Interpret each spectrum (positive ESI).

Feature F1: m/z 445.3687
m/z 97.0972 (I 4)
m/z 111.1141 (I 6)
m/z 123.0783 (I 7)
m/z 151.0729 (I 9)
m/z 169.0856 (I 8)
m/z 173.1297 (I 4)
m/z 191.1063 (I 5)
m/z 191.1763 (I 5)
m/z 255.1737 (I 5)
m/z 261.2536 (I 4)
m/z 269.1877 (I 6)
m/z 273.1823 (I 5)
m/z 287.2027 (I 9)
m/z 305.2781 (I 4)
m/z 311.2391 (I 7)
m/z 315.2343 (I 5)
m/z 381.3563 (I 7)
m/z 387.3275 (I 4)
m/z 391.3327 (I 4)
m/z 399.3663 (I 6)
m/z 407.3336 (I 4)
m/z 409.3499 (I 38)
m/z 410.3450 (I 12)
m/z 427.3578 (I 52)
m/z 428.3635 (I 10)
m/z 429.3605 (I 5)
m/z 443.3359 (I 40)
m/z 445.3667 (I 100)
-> Best ion formula, uncertain: C29H49O3+. Observed at 336 s.

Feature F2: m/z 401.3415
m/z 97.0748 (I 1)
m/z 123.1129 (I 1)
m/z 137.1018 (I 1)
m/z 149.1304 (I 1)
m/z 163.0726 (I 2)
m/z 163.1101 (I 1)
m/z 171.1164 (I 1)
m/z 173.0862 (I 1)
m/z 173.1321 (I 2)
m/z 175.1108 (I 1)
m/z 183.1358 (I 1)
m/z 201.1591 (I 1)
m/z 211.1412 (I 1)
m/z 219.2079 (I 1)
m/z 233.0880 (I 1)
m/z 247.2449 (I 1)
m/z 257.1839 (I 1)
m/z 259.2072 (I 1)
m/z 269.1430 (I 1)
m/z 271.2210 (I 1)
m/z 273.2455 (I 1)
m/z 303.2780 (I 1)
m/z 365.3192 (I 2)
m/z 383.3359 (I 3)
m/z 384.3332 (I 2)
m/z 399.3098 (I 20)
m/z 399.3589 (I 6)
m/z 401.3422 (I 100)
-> Composition C27H45O2+; not identified further. A better scan would help confirm this. Observed at 349 s.

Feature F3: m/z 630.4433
m/z 81.0259 (I 22)
m/z 99.0759 (I 30)
m/z 101.0921 (I 14)
m/z 115.0709 (I 30)
m/z 117.0877 (I 62)
m/z 156.0925 (I 10)
m/z 157.1020 (I 40) <C12H13+>
m/z 175.1314 (I 45) <C9H19O3+>
m/z 185.1133 (I 21)
m/z 186.1224 (I 100) <C8H16N3O2+>
m/z 206.1384 (I 13) <C9H20NO4+>
m/z 214.1379 (I 16)
m/z 215.1438 (I 65) <C15H19O+>
m/z 233.1731 (I 27) <C12H25O4+>
m/z 244.1655 (I 47) <C11H22N3O3+>
m/z 273.1864 (I 31) <C18H25O2+>
m/z 291.2153 (I 12) <C15H31O5+>
m/z 302.2085 (I 17)
m/z 313.1942 (I 9) <C24H25+>
m/z 331.2267 (I 14) <C21H31O3+>
m/z 371.2395 (I 8) <C20H35O6+>
m/z 389.2542 (I 21)
m/z 447.2931 (I 20)
m/z 505.3322 (I 16) <C33H45O4+>
m/z 563.3792 (I 10) <C35H51N2O4+ loss of CH9NO2>
m/z 621.4131 (I 9)
m/z 627.4399 (I 13)
m/z 628.4498 (I 9)
-> Best ion formula, uncertain: C36H60N3O6+. The call may need more than this one scan. Observed at 334 s.

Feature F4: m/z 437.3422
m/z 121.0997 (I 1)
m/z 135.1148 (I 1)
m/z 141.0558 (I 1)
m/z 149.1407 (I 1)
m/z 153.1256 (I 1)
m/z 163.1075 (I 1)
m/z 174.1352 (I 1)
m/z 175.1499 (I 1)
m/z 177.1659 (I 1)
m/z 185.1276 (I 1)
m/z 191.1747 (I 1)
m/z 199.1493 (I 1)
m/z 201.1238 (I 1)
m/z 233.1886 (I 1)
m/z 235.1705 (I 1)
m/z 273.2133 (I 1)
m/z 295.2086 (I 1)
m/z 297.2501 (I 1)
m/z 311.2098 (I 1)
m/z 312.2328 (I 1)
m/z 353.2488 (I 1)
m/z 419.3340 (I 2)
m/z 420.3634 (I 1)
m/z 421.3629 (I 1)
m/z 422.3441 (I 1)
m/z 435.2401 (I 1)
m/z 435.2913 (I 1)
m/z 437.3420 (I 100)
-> Best ion formula, uncertain: C30H45O2+. A better scan would help confirm this. Observed at 346 s.

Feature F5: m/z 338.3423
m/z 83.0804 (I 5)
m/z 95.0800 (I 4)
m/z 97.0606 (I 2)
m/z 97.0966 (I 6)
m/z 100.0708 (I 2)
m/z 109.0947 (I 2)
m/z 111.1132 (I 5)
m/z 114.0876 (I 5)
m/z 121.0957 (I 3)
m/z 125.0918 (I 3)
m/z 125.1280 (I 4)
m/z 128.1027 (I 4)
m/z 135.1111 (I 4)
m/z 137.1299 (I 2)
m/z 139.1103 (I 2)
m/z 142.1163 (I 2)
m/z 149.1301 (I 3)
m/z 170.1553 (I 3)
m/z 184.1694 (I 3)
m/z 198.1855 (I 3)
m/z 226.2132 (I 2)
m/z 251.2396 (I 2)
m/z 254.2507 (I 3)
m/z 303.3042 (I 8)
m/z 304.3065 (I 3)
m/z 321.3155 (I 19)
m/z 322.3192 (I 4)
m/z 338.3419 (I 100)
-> Composition C22H44NO+; not identified further. A better scan would help confirm this. Observed at 356 s.

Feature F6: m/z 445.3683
m/z 81.0683 (I 4) <C6H9+>
m/z 95.0812 (I 4)
m/z 137.1296 (I 4)
m/z 151.1447 (I 3)
m/z 221.2259 (I 4) <C16H29+>
m/z 227.1399 (I 5) <C16H19O+>
m/z 247.2416 (I 3) <C18H31+>
m/z 269.1874 (I 8)
m/z 273.1814 (I 6) <C18H25O2+>
m/z 287.1978 (I 13) <C19H27O2+>
m/z 287.2350 (I 4) <C20H31O+>
m/z 297.2628 (I 3)
m/z 315.2349 (I 4)
m/z 329.2453 (I 5) <C22H33O2+>
m/z 383.3286 (I 4) <C27H43O+ loss of C2H6O2>
m/z 391.3375 (I 6) <C29H43+ loss of 3 H2O>
m/z 409.3135 (I 4)
m/z 409.3457 (I 10) <C29H45O+ loss of 2 H2O>
m/z 410.3490 (I 6)
m/z 411.3601 (I 4)
m/z 425.3436 (I 41)
m/z 426.3495 (I 19)
m/z 427.3559 (I 42) <C29H47O2+ loss of H2O>
m/z 428.3580 (I 13)
m/z 442.3546 (I 9)
m/z 443.2818 (I 4)
m/z 443.3340 (I 40)
m/z 445.3665 (I 100) <C29H49O3+ (precursor)>
-> Best ion formula, uncertain: C29H49O3+. Observed at 342 s.

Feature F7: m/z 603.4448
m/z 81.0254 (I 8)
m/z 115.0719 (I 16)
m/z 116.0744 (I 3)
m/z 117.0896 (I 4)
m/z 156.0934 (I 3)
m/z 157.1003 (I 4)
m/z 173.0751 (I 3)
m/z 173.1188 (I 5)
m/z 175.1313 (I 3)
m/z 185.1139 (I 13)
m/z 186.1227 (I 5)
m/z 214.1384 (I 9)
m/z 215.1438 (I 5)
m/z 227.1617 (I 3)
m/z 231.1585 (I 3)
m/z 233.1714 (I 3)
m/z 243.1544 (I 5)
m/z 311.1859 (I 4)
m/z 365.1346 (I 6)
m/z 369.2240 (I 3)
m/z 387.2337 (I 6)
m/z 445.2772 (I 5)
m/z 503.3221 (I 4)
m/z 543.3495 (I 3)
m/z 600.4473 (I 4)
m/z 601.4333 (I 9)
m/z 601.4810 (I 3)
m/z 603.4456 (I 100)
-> Composition C31H64NaO9+; not identified further. Another ion of the same compound would help confirm this. Observed at 330 s.

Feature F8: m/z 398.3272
m/z 154.0837 (I 4)
m/z 264.2641 (I 3)
m/z 334.3756 (I 3)
m/z 351.1861 (I 4)
m/z 380.3163 (I 100) <C23H42NO3+ loss of H2O>
m/z 381.2790 (I 3)
m/z 381.3214 (I 12)
m/z 382.3234 (I 3)
m/z 396.3391 (I 4)
m/z 396.3696 (I 4)
m/z 398.3262 (I 32) <C23H44NO4+ (precursor)>
-> Best ion formula, uncertain: C23H44NO4+. A better scan would help confirm this. Observed at 328 s.

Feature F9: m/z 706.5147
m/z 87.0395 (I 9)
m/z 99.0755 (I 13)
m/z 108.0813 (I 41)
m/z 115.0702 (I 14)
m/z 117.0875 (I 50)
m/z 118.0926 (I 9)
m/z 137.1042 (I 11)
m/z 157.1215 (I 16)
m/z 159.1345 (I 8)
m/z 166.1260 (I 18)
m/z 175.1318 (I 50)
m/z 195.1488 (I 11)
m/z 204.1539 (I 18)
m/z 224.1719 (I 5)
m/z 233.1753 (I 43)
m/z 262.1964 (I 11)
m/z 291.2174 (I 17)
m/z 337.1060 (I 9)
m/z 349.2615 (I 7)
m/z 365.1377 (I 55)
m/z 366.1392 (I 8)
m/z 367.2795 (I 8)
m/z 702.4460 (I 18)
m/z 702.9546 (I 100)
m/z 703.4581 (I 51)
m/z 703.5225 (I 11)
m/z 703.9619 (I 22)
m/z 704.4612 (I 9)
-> Best ion formula, uncertain: C41H73NO6P+. Another ion of the same compound would help confirm this. Some main peaks are unassigned, so the spectrum may be mixed. Observed at 354 s.

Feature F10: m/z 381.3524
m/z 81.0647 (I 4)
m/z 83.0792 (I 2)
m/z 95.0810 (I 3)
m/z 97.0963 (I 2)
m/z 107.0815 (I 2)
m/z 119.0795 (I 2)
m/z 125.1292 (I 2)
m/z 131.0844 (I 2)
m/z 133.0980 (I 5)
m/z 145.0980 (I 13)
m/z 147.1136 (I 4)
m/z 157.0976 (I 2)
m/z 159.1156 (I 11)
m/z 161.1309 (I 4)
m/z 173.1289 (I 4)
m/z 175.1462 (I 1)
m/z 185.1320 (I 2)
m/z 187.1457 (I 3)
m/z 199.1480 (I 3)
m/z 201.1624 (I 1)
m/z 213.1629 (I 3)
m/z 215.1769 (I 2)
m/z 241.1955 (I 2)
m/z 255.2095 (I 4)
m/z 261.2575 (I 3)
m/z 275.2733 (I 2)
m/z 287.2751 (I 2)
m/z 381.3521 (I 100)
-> Best ion formula, uncertain: C28H45+. A better scan would help confirm this. Observed at 350 s.

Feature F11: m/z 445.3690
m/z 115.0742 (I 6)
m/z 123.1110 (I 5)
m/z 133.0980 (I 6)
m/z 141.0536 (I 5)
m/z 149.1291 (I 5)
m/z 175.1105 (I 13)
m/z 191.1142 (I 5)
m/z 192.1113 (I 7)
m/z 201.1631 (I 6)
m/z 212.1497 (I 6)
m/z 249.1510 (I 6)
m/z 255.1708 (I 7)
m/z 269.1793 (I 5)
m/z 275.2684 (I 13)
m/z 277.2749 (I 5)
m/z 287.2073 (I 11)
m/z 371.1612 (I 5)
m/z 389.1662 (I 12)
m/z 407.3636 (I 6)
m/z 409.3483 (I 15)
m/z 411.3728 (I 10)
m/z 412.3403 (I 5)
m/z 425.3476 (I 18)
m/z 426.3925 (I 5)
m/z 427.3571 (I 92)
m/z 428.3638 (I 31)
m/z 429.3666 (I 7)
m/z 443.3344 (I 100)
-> Composition C29H49O3+; not identified further. A better scan would help confirm this. Observed at 334 s.

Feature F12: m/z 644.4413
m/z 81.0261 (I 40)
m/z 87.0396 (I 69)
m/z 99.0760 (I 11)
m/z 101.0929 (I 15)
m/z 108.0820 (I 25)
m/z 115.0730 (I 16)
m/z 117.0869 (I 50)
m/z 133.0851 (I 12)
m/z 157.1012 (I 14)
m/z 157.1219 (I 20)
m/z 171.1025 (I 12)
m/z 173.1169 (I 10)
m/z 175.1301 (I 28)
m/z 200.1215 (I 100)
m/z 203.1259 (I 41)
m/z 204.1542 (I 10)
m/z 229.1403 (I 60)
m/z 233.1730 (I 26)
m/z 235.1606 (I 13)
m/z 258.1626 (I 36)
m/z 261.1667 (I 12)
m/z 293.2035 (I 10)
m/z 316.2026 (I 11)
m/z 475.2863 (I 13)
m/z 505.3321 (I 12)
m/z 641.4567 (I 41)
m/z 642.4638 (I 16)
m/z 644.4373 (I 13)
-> Fragments with one fitting formula: 157.1012 C12H13+, 108.0820 C7H10N+. Observed at 346 s.

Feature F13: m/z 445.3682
m/z 109.0967 (I 4)
m/z 123.1165 (I 3)
m/z 145.0979 (I 3)
m/z 173.0966 (I 4) <C12H13O+>
m/z 175.1057 (I 4)
m/z 191.1027 (I 8)
m/z 192.1080 (I 5)
m/z 255.1737 (I 4)
m/z 275.2753 (I 4)
m/z 287.1978 (I 13) <C19H27O2+>
m/z 391.3378 (I 3)
m/z 409.3469 (I 12) <C29H45O+ loss of 2 H2O>
m/z 410.3510 (I 3)
m/z 425.3445 (I 6)
m/z 427.3577 (I 100) <C29H47O2+ loss of H2O>
m/z 428.3606 (I 27)
m/z 429.3615 (I 3)
m/z 443.3405 (I 16)
m/z 445.3672 (I 31) <C29H49O3+ (precursor)>
-> C29H49O3+; most likely C29H48O3 as [M+H]+. No structure assigned. Observed at 327 s.
Ranked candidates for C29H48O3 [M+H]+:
- CCC(CCC(C)C1CCC2C1(C)CCC1C23C=CC2(CC(O)CCC12C)OO3)C(C)C 20%
- CC(C)C(C)C(C)CC(C)C1CCC2C1(C)CCC1C23C=CC2(CC(O)CCC12C)OO3 7%
- 3b,5-dihydroxy-5a-stigmast-7-en-6-one, CCC(CCC(C)C1CCC2C3=CC(=O)C4(O)CC(O)CCC4(C)C3CCC21C)C(C)C 4%
- other 69%

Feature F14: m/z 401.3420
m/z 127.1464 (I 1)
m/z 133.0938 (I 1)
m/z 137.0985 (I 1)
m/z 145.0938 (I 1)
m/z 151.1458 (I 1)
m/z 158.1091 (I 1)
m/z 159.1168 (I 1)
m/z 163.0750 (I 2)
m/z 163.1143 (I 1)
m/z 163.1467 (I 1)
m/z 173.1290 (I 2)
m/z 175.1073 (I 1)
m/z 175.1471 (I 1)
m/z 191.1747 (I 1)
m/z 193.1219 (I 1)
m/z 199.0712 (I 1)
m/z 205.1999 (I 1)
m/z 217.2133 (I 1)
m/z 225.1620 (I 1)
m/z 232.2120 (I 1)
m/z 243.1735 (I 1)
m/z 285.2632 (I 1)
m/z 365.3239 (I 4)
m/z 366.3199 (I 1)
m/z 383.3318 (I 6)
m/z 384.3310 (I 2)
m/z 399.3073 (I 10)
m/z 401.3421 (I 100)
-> Best ion formula, uncertain: C27H45O2+. Observed at 348 s.

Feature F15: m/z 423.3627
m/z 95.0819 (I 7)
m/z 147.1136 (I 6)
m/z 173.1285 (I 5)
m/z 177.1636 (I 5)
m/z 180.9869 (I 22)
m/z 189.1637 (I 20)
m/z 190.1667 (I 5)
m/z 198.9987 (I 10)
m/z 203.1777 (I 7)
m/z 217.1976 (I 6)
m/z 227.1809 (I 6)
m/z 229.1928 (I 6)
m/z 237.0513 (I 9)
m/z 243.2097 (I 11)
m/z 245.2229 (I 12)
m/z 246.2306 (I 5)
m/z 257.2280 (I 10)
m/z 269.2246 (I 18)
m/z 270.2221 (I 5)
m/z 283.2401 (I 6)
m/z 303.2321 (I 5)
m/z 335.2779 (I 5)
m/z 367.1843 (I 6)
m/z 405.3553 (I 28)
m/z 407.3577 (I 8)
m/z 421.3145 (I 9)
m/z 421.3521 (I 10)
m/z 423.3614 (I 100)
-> Best ion formula, uncertain: C30H47O+. Observed at 343 s.

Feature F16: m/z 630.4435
m/z 81.0274 (I 17)
m/z 87.0400 (I 9)
m/z 99.0755 (I 17)
m/z 101.0914 (I 10)
m/z 115.0723 (I 11)
m/z 117.0869 (I 65)
m/z 157.1015 (I 35) <C12H13+>
m/z 157.1181 (I 18)
m/z 175.1303 (I 57)
m/z 177.1168 (I 8)
m/z 185.1145 (I 8)
m/z 186.1231 (I 100) <C8H16N3O2+>
m/z 187.1270 (I 7)
m/z 206.1377 (I 10) <C9H20NO4+>
m/z 215.1443 (I 76) <C15H19O+>
m/z 233.1737 (I 34) <C12H25O4+>
m/z 244.1665 (I 41)
m/z 273.1882 (I 26)
m/z 302.2060 (I 22) <C14H28N3O4+>
m/z 302.7093 (I 14)
m/z 331.2098 (I 15) <C17H31O6+>
m/z 389.2511 (I 23)
m/z 425.3820 (I 7)
m/z 447.2919 (I 30)
m/z 505.3317 (I 26) <C33H45O4+>
m/z 563.3777 (I 13) <C35H51N2O4+ loss of CH9NO2>
m/z 621.4142 (I 9)
m/z 627.4464 (I 10)
-> Best ion formula, uncertain: C36H60N3O6+. The call may need more than this one scan. Observed at 333 s.

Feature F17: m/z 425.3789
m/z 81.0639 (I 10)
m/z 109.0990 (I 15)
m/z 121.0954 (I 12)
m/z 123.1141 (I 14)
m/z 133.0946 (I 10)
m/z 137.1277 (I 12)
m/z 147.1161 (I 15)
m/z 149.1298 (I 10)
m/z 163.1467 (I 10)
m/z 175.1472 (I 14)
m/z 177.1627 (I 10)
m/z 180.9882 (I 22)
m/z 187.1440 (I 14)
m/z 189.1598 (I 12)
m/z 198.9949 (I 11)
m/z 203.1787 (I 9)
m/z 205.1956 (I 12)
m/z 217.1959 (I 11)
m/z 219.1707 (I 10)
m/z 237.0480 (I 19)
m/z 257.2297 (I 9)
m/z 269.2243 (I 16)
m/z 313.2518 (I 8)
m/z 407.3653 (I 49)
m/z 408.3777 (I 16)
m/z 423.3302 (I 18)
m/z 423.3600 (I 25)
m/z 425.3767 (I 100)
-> Composition C30H49O+; not identified further. Observed at 338 s.

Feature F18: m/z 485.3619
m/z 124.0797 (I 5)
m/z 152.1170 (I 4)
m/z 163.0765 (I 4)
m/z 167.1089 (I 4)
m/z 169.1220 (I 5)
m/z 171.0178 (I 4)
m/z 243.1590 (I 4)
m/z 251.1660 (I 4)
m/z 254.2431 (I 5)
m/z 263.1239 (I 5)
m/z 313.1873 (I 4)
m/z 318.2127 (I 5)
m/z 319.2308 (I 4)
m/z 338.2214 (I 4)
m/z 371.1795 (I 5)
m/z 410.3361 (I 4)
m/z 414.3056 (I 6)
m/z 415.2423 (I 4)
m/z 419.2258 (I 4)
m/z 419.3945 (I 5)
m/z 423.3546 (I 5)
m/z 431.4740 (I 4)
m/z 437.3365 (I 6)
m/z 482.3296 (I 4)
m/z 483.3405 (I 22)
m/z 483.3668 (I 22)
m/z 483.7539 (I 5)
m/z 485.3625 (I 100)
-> Best ion formula, uncertain: C29H50NaO4+. Another ion of the same compound would help confirm this. Observed at 338 s.

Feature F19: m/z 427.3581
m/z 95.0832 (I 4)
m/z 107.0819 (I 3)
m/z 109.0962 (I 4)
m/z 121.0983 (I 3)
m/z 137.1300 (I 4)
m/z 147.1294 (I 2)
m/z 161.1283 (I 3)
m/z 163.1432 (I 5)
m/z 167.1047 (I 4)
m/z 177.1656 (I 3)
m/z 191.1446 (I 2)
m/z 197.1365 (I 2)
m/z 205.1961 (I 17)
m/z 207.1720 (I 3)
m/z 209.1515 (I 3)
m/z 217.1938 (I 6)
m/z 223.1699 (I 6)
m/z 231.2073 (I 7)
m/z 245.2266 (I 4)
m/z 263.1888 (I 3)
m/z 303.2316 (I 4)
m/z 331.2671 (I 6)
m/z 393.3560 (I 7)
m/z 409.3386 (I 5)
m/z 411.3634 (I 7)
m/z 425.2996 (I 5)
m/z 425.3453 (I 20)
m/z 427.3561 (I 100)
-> Best ion formula, uncertain: C29H47O2+. A better scan would help confirm this. Observed at 342 s.

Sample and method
Mass spectrometer: maXis
Run details: run type: blank
Title: DrugMetabolism
